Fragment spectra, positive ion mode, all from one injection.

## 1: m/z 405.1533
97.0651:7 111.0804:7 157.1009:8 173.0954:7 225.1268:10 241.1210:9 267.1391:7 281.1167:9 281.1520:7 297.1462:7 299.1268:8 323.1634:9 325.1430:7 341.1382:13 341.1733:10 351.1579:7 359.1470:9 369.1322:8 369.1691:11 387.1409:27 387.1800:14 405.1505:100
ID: Mass differences fit CH2O2 + H2O to 341.1382. By mass alone: 157.1009 C12H13+, 97.0651 C6H9O+. Retention 5.1 min.

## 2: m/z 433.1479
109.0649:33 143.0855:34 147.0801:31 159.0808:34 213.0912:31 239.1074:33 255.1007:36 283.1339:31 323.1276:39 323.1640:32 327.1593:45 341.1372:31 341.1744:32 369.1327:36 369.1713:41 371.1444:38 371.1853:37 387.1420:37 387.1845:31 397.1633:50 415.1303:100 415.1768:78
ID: Mass differences fit CH2O2 + H2O to 369.1327. By mass alone: 143.0855 C11H11+, 109.0649 C7H9O+. Retention 5.1 min.

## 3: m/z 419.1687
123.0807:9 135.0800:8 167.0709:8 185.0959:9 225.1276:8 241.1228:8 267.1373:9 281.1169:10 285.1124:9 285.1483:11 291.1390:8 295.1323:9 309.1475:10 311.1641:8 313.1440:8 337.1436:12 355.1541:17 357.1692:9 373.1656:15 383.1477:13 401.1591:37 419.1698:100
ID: C22H27O8+; most likely C22H26O8 as [M+H]+. No structure assigned. Confidence 0.72. Retention 5.2 min.
Peak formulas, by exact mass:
- 123.0807: C8H11O+
- 135.0800: C9H11O+
- 167.0709: C9H11O3+
- 185.0959: C13H13O+
- 225.1276: C16H17O+
- 241.1228: C16H17O2+
- 281.1169: C18H17O3+
- 285.1124: C17H17O4+
- 285.1483: C18H21O3+
- 291.1390: C20H19O2+
- 295.1323: C19H19O3+
- 311.1641: C20H23O3+
- 313.1440: C19H21O4+
- 337.1436: C21H21O4+ loss of CH6O4
- 355.1541: C21H23O5+ loss of CH2O2 + H2O
- 357.1692: C21H25O5+ loss of CH2O3
- 373.1656: C21H25O6+ loss of CH2O2
- 401.1591: C22H25O7+ loss of H2O
- 419.1698: precursor

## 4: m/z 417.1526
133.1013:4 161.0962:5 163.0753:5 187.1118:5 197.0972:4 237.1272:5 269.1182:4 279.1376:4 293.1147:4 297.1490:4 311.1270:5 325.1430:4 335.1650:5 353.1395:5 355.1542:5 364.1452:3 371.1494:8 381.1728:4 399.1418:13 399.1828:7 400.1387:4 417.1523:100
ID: Mass differences fit CH2O2 to 371.1494, CH2O2 + H2O to 353.1395. By mass alone: 133.1013 C10H13+. Retention 5.2 min.

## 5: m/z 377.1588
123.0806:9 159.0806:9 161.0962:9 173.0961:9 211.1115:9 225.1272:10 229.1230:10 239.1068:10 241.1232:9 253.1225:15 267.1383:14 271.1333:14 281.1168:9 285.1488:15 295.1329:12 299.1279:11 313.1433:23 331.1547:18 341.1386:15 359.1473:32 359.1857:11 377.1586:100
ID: Composition C20H25O7+; not identified further. Confidence 1.00. Retention 5.2 min.
Peak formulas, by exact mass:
- 123.0806: C8H11O+
- 159.0806: C11H11O+
- 161.0962: C11H13O+
- 173.0961: C12H13O+
- 211.1115: C15H15O+
- 225.1272: C16H17O+
- 229.1230: C15H17O2+
- 239.1068: C16H15O2+
- 241.1232: C16H17O2+
- 253.1225: C17H17O2+
- 267.1383: C18H19O2+
- 271.1333: C17H19O3+
- 281.1168: C18H17O3+ loss of C2H8O4
- 285.1488: C18H21O3+ loss of C2H4O4
- 295.1329: C19H19O3+ loss of CH6O4
- 299.1279: C18H19O4+ loss of C2H6O3
- 313.1433: C19H21O4+ loss of CH2O2 + H2O
- 331.1547: C19H23O5+ loss of CH2O2
- 341.1386: C20H21O5+ loss of 2 H2O
- 377.1586: precursor

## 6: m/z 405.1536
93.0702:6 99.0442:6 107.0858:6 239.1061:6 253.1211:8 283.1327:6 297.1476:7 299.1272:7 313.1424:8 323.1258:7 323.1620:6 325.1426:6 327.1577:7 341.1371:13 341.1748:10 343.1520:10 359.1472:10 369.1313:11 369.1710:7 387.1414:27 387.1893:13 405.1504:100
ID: By mass alone: 107.0858 C8H11+, 99.0442 C5H7O2+, 93.0702 C7H9+. Retention 5.2 min.

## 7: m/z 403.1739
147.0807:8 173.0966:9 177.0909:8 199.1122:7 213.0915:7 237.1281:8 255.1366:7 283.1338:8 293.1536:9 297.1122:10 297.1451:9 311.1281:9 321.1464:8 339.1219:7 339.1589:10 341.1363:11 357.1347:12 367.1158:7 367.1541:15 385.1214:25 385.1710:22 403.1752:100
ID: Composition C22H27O7+; not identified further. Confidence 0.91. Retention 5.3 min.
Peak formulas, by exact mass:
- 147.0807: C10H11O+
- 173.0966: C12H13O+
- 177.0909: C11H13O2+
- 199.1122: C14H15O+
- 213.0915: C14H13O2+
- 237.1281: C17H17O+
- 283.1338: C18H19O3+
- 293.1536: C20H21O2+
- 297.1122: C18H17O4+
- 311.1281: C19H19O4+ loss of C3H8O3
- 339.1589: C21H23O4+ loss of CH2O2 + H2O
- 357.1347: C20H21O6+ loss of C2H6O
- 367.1541: C22H23O5+ loss of 2 H2O
- 403.1752: precursor

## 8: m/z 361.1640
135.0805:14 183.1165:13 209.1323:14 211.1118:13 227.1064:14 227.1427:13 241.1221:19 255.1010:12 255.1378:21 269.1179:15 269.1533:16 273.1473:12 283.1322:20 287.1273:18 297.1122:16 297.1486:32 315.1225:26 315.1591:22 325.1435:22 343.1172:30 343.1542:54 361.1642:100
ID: C20H25O6+; most likely C20H24O6 as [M+H]+. No structure assigned. Confidence 0.77. Retention 5.3 min.
Peak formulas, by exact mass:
- 135.0805: C9H11O+
- 183.1165: C14H15+
- 209.1323: C16H17+
- 211.1118: C15H15O+
- 227.1064: C15H15O2+
- 227.1427: C16H19O+
- 241.1221: C16H17O2+
- 255.1378: C17H19O2+
- 269.1179: C17H17O3+ loss of C3H8O3
- 269.1533: C18H21O2+ loss of C2H4O4
- 287.1273: C17H19O4+ loss of C3H6O2
- 297.1122: C18H17O4+ loss of C2H8O2
- 297.1486: C19H21O3+ loss of CH2O2 + H2O
- 315.1225: C18H19O5+ loss of C2H6O
- 315.1591: C19H23O4+ loss of CH2O2
- 325.1435: C20H21O4+ loss of 2 H2O
- 343.1542: C20H23O5+ loss of H2O
- 361.1642: precursor

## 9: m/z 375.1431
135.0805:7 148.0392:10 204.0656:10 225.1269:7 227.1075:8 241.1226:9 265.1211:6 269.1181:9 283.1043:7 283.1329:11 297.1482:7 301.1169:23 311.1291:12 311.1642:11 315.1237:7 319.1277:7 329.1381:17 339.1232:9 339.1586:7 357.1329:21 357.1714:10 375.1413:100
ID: Mass differences fit H2O to 357.1329, 2 H2O to 339.1232, CH2O2 to 329.1381, CH2O2 + H2O to 311.1291. Retention 5.3 min.

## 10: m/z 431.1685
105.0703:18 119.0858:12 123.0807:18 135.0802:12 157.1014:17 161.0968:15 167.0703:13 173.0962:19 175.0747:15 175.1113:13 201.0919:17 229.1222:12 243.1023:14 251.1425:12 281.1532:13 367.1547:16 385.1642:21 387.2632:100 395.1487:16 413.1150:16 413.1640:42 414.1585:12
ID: Mass differences fit 2 H2O to 395.1487, CH2O2 to 385.1642, CH2O2 + H2O to 367.1547. By mass alone: 157.1014 C12H13+, 123.0807 C8H11O+, 119.0858 C9H11+, 105.0703 C8H9+. Retention 5.3 min.

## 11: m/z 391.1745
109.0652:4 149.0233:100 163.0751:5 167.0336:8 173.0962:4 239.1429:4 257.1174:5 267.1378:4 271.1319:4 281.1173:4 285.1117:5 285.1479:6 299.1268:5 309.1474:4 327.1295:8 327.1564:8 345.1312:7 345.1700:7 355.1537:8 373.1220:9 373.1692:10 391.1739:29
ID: C21H27O7+; most likely C21H26O7 as [M+H]+. No structure assigned. Confidence 0.75. Retention 5.3 min.
Candidates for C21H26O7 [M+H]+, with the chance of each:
- Salvinorin B, COC(=O)C1CC(O)C(=O)C2C1(C)CCC1C(=O)OC(c3ccoc3)CC12C 0.24
- C=C1CC23CC1(O)CCC2C12C=COC(O1)C(C)(C(=O)OC)C2C3C(=O)OC 0.10
- CCOC(=O)C1CC(O)CC2C1C1CC3(OC(c4ccoc4)CC23C)C(=O)O1 0.06
- something else 0.60
Peak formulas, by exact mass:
- 109.0652: C7H9O+
- 149.0233: C8H5O3+
- 163.0751: C10H11O2+
- 167.0336: C8H7O4+
- 173.0962: C12H13O+
- 257.1174: C16H17O3+
- 281.1173: C18H17O3+
- 285.1117: C17H17O4+
- 285.1479: C18H21O3+
- 345.1700: C20H25O5+ loss of CH2O2
- 355.1537: C21H23O5+ loss of 2 H2O
- 391.1739: precursor

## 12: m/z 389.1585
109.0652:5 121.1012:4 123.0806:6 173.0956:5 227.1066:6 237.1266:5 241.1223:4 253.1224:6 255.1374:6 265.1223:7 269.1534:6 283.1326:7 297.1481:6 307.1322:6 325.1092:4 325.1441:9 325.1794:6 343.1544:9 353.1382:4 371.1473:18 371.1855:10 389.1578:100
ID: Mass differences fit 2 H2O to 353.1382, CH2O2 to 343.1544, CH2O2 + H2O to 325.1441, C6H10O5 to 227.1066. By mass alone: 123.0806 C8H11O+, 121.1012 C9H13+, 109.0652 C7H9O+. Retention 5.3 min.

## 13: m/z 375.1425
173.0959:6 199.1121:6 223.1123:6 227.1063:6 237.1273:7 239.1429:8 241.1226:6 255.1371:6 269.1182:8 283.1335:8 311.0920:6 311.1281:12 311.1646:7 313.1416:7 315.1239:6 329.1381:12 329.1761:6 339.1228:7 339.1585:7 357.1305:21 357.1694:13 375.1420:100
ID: Mass differences fit 2 H2O to 339.1228, CH2O2 to 329.1381, CH2O2 + H2O to 311.1281, C6H8O6 to 199.1121. Retention 5.4 min.

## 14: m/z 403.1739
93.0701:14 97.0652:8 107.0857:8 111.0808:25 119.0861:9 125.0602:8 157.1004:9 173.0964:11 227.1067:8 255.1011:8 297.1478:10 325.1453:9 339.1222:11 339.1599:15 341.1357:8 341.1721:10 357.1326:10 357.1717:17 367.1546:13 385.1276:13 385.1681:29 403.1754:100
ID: Composition C22H27O7+; not identified further. Confidence 0.92. Retention 5.4 min.
Peak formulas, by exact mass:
- 93.0701: C7H9+
- 97.0652: C6H9O+
- 107.0857: C8H11+
- 111.0808: C7H11O+
- 119.0861: C9H11+
- 125.0602: C7H9O2+
- 173.0964: C12H13O+
- 227.1067: C15H15O2+
- 255.1011: C16H15O3+
- 325.1453: C20H21O4+ loss of C2H6O3
- 339.1222: C20H19O5+ loss of C2H8O2
- 339.1599: C21H23O4+ loss of CH2O2 + H2O
- 357.1326: C20H21O6+ loss of C2H6O
- 357.1717: C21H25O5+ loss of CH2O2
- 367.1546: C22H23O5+ loss of 2 H2O
- 403.1754: precursor

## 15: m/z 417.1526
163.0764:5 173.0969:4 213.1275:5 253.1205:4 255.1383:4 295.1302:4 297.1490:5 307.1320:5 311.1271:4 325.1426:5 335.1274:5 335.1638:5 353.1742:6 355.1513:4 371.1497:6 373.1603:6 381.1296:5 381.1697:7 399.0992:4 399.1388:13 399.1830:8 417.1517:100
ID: Tentative composition C20H26NaO8+. This scan alone may not settle the call. Confidence 0.66. Retention 5.4 min.
Peak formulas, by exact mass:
- 163.0764: C10H11O2+
- 173.0969: C12H13O+
- 213.1275: C15H17O+
- 253.1205: C15H18NaO2+
- 255.1383: C17H19O2+
- 295.1302: C17H20NaO3+
- 297.1490: C19H21O3+
- 307.1320: C18H20NaO3+
- 311.1271: C17H20NaO4+
- 325.1426: C18H22NaO4+ loss of C2H4O4
- 355.1513: C19H24NaO5+ loss of CH2O3
- 417.1517: precursor

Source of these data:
Source given for the study: environmental samples
MS platform: Q Exactive
Preparation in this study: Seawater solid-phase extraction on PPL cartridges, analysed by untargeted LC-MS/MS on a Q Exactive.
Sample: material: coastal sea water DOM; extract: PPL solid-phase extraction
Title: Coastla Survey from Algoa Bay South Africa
